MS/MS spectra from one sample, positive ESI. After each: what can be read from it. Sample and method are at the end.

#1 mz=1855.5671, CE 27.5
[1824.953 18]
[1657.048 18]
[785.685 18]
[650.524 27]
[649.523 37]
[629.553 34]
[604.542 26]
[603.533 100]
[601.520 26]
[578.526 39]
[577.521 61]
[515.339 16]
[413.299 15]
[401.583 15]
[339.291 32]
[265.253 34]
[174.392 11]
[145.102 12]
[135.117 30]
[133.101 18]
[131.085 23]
The ion is C120H208NO12+. Another ion of the same compound would help confirm this. Much of the strong signal is not assigned to this ion. RT 1230 s.

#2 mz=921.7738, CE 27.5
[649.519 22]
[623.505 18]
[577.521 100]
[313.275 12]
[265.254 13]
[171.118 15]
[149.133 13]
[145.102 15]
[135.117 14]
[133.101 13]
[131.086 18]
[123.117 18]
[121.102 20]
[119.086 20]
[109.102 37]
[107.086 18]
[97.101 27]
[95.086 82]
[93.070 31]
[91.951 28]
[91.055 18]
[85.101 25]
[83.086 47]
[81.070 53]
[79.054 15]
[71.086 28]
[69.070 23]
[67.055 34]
Ion formula probably C59H102NO6+. RT 1231 s.

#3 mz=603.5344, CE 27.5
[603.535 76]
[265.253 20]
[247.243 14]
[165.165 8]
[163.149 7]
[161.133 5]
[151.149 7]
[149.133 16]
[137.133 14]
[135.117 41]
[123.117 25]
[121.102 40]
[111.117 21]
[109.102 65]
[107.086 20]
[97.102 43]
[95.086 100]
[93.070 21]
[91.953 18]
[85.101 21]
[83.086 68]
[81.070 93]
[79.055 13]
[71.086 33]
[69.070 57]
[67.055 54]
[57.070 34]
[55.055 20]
Ion formula probably C39H71O4+. RT 1233 s.
Peak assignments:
  55.055 C4H7+
  57.070 C4H9+
  67.055 C5H7+
  69.070 C5H9+
  71.086 C5H11+
  79.055 C6H7+
  81.070 C6H9+
  83.086 C6H11+
  85.101 C6H13+
  93.070 C7H9+
  95.086 C7H11+
  97.102 C7H13+
  107.086 C8H11+
  109.102 C8H13+
  111.117 C8H15+
  121.102 C9H13+
  123.117 C9H15+
  135.117 C10H15+
  137.133 C10H17+
  149.133 C11H17+
  151.149 C11H19+
  161.133 C12H17+
  163.149 C12H19+
  165.165 C12H21+
  247.243 C18H31+
  265.253 C18H33O+
  603.535 precursor

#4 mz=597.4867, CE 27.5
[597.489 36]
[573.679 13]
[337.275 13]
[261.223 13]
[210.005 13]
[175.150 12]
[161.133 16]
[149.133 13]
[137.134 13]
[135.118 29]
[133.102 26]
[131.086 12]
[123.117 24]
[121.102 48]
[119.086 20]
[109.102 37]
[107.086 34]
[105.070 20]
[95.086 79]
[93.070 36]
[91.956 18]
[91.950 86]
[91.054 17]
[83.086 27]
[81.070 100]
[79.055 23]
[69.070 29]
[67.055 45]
Low-mass fragments fit 161.133 C12H17+, 149.133 C11H17+, 137.134 C10H17+, 135.118 C10H15+, 133.102 C10H13+, 131.086 C10H11+, 123.117 C9H15+, 121.102 C9H13+, 119.086 C9H11+, 109.102 C8H13+, 107.086 C8H11+, 105.070 C8H9+, 95.086 C7H11+, 93.070 C7H9+, 91.054 C7H7+, 83.086 C6H11+, 81.070 C6H9+, 79.055 C6H7+, 69.070 C5H9+, 67.055 C5H7+. Commonly read as 91.054 (benzyl or tropylium), though other structures fit. RT 1233 s.

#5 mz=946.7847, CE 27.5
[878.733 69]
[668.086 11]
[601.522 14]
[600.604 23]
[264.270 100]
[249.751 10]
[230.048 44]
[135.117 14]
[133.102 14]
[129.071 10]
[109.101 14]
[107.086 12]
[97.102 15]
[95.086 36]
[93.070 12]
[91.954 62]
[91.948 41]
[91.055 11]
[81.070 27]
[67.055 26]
Ion formula probably C61H104NO6+. The spectrum may be mixed. RT 1234 s.
Peak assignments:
  67.055 C5H7+
  81.070 C6H9+
  91.055 C7H7+
  93.070 C7H9+
  95.086 C7H11+
  97.102 C7H13+
  107.086 C8H11+
  109.101 C8H13+
  129.071 C10H9+
  133.102 C10H13+
  135.117 C10H15+
  264.270 C18H34N+
  601.522 C39H69O4+
  878.733 C57H98O6+•

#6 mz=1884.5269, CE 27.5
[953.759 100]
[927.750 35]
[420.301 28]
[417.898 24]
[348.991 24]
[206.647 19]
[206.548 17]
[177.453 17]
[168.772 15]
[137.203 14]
Ion formula probably C122H204NaO12+. Another ion of the same compound would help confirm this. Much of the strong signal is not assigned to this ion. RT 1234 s.

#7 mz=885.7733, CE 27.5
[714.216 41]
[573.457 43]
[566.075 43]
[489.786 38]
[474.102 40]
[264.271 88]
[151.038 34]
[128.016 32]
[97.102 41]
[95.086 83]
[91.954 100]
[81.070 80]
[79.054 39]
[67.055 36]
Ion formula probably C56H102NO6+. The selected precursor is its M+1 isotope peak. RT 1234 s.

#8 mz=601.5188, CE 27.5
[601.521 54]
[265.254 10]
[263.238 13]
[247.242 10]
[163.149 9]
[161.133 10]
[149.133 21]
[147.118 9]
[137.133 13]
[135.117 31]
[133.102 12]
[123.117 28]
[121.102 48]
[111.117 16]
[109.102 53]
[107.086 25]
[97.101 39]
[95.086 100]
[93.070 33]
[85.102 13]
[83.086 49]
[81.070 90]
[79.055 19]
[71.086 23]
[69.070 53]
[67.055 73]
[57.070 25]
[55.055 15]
Ion C39H69O4+, likely [M+H-H2O]+ of C39H70O5; structure open. Likely class: Glycerolipids. RT 1236 s.
Peak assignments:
  55.055 C4H7+
  57.070 C4H9+
  67.055 C5H7+
  69.070 C5H9+
  71.086 C5H11+
  79.055 C6H7+
  81.070 C6H9+
  83.086 C6H11+
  85.102 C6H13+
  93.070 C7H9+
  95.086 C7H11+
  97.101 C7H13+
  107.086 C8H11+
  109.102 C8H13+
  111.117 C8H15+
  121.102 C9H13+
  123.117 C9H15+
  133.102 C10H13+
  135.117 C10H15+
  137.133 C10H17+
  147.118 C11H15+
  149.133 C11H17+
  161.133 C12H17+
  163.149 C12H19+
  247.242 C18H31+
  263.238 C18H31O+
  265.254 C18H33O+
  601.521 precursor

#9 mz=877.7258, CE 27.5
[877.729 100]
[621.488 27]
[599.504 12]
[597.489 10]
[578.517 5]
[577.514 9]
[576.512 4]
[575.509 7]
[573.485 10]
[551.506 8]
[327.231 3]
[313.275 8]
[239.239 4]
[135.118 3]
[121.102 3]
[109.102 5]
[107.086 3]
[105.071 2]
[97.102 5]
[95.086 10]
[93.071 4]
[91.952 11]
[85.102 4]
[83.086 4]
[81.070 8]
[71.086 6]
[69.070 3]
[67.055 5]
Ion formula probably C57H97O6+. RT 1238 s.
Peak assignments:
  67.055 C5H7+
  69.070 C5H9+
  71.086 C5H11+
  81.070 C6H9+
  83.086 C6H11+
  85.102 C6H13+
  93.071 C7H9+
  95.086 C7H11+
  97.102 C7H13+
  105.071 C8H9+
  107.086 C8H11+
  109.102 C8H13+
  121.102 C9H13+
  135.118 C10H15+
  239.239 C16H31O+
  313.275 C19H37O3+
  327.231 C22H31O2+
  551.506 C35H67O4+
  575.509 C37H67O4+
  576.512 C37H68O4+•
  597.489 C39H65O4+
  599.504 C39H67O4+
  621.488 C41H65O4+
  877.729 precursor

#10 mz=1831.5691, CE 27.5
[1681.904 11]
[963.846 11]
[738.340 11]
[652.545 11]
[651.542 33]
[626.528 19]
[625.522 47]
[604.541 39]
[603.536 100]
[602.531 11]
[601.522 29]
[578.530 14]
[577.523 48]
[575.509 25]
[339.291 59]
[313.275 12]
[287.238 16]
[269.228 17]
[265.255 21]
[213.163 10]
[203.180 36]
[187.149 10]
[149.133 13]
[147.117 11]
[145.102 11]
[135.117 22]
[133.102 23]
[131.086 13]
The ion is C118H208NO12+. Another ion of the same compound would help confirm this. Much of the strong signal is not assigned to this ion. RT 1239 s.

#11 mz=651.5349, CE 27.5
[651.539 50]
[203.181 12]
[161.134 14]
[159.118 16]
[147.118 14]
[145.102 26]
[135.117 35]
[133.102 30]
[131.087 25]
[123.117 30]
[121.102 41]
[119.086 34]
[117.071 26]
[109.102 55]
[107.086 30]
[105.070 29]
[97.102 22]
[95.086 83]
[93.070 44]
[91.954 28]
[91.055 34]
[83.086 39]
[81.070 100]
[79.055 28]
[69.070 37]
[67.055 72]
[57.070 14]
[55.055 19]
Low-mass fragments fit 161.134 C12H17+, 159.118 C12H15+, 147.118 C11H15+, 145.102 C11H13+, 135.117 C10H15+, 133.102 C10H13+, 131.087 C10H11+, 123.117 C9H15+, 121.102 C9H13+, 119.086 C9H11+, 117.071 C9H9+, 109.102 C8H13+, 107.086 C8H11+, 105.070 C8H9+, 97.102 C7H13+, 95.086 C7H11+, 93.070 C7H9+, 91.055 C7H7+, 83.086 C6H11+, 81.070 C6H9+, 79.055 C6H7+, 69.070 C5H9+, 67.055 C5H7+, 57.070 C4H9+, 55.055 C4H7+. Commonly read as 91.055 (benzyl or tropylium), though other structures fit. Formula candidates: C43H71O4+, score 0.49. RT 1239 s.

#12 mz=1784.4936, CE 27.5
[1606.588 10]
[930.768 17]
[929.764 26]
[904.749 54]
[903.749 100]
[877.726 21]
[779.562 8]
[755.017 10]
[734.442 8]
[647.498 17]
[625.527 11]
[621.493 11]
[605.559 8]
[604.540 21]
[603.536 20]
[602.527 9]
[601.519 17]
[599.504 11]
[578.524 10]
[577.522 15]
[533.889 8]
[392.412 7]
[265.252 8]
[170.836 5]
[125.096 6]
Ion formula probably C114H200NaO12+. Another ion of the same compound would help confirm this. Much of the strong signal is not assigned to this ion. RT 1241 s.

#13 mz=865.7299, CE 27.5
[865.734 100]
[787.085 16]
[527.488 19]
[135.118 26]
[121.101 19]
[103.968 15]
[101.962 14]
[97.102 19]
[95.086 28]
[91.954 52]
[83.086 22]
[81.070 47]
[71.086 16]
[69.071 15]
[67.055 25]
The ion is C54H98NaO6+. Likely class: Glycerolipids. A better scan would help confirm this. RT 1242 s.
Peak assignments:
  67.055 C5H7+
  69.071 C5H9+
  71.086 C5H11+
  81.070 C6H9+
  83.086 C6H11+
  95.086 C7H11+
  97.102 C7H13+
  121.101 C9H13+
  135.118 C10H15+
  865.734 precursor

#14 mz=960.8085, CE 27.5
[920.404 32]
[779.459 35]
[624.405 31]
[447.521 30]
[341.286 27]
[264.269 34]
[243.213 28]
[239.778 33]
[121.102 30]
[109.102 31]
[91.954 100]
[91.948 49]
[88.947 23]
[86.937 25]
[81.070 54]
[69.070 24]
Low-mass fragments fit 121.102 C9H13+, 109.102 C8H13+, 81.070 C6H9+, 69.070 C5H9+. RT 1243 s.

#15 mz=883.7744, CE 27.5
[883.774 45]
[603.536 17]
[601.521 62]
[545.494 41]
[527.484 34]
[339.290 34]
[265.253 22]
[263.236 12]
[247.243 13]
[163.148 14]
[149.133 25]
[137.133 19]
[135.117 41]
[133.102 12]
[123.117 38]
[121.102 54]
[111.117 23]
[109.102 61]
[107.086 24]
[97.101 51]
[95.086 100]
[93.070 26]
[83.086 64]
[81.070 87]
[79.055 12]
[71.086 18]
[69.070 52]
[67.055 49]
Ion C57H103O6+, likely [M+H]+ of C57H102O6; structure open. Likely class: Glycerolipids. A better scan would help confirm this. RT 1244 s.
Peak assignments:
  67.055 C5H7+
  69.070 C5H9+
  71.086 C5H11+
  79.055 C6H7+
  81.070 C6H9+
  83.086 C6H11+
  93.070 C7H9+
  95.086 C7H11+
  97.101 C7H13+
  107.086 C8H11+
  109.102 C8H13+
  111.117 C8H15+
  121.102 C9H13+
  123.117 C9H15+
  133.102 C10H13+
  135.117 C10H15+
  137.133 C10H17+
  149.133 C11H17+
  163.148 C12H19+
  247.243 C18H31+
  263.236 C18H31O+
  265.253 C18H33O+
  339.290 C21H39O3+
  527.484 C36H63O2+
  545.494 C36H65O3+
  601.521 C39H69O4+
  603.536 C39H71O4+
  883.774 precursor

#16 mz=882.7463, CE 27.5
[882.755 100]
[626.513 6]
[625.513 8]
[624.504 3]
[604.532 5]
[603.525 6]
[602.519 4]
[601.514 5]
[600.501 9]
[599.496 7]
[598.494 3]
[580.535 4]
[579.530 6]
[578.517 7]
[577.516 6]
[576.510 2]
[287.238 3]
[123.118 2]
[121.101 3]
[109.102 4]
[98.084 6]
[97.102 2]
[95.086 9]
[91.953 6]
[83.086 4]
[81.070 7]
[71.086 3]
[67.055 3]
Ion formula probably C54H101NNaO6+. Another ion of the same compound would help confirm this. RT 1247 s.
Peak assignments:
  67.055 C5H7+
  71.086 C5H11+
  81.070 C6H9+
  83.086 C6H11+
  95.086 C7H11+
  97.102 C7H13+
  109.102 C8H13+
  121.101 C9H13+
  123.118 C9H15+
  287.238 C20H31O+
  577.516 C35H70NaO4+
  579.530 C35H72NaO4+
  580.535 C36H70NO4+
  598.494 C37H67NaO4+•
  602.519 C38H68NO4+
  626.513 C38H69NNaO4+
  882.755 precursor

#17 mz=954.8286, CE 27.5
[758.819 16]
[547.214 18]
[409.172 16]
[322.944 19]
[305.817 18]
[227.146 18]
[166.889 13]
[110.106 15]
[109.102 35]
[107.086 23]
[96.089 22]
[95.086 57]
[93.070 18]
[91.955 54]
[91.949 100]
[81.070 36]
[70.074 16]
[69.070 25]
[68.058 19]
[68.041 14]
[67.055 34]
Low-mass fragments fit 109.102 C8H13+, 107.086 C8H11+, 95.086 C7H11+, 93.070 C7H9+, 81.070 C6H9+, 69.070 C5H9+, 67.055 C5H7+. RT 1248 s.

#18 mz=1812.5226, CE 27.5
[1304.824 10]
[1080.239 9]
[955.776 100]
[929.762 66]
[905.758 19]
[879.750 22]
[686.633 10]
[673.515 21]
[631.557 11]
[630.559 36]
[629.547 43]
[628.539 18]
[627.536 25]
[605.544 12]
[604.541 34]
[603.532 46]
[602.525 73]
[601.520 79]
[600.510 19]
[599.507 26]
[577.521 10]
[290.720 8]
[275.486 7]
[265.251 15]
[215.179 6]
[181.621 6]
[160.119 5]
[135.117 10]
The ion is C116H204NaO12+. Another ion of the same compound would help confirm this. Much of the strong signal is not assigned to this ion. RT 1248 s.

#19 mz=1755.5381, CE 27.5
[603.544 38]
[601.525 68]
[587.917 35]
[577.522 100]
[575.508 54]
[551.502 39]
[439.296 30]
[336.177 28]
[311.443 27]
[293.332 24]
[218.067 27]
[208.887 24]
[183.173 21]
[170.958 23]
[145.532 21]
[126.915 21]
The ion is C112H204NO12+. Another ion of the same compound would help confirm this. Much of the strong signal is not assigned to this ion. RT 1250 s.

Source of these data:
Organism or sample type: Mus musculus
MS platform: Thermo Q Exactive Orbitrap
Medium: control diet
Treatment: dimethyl fumarate
Material: blood plasma
Run details: sample source: Plasma
Study: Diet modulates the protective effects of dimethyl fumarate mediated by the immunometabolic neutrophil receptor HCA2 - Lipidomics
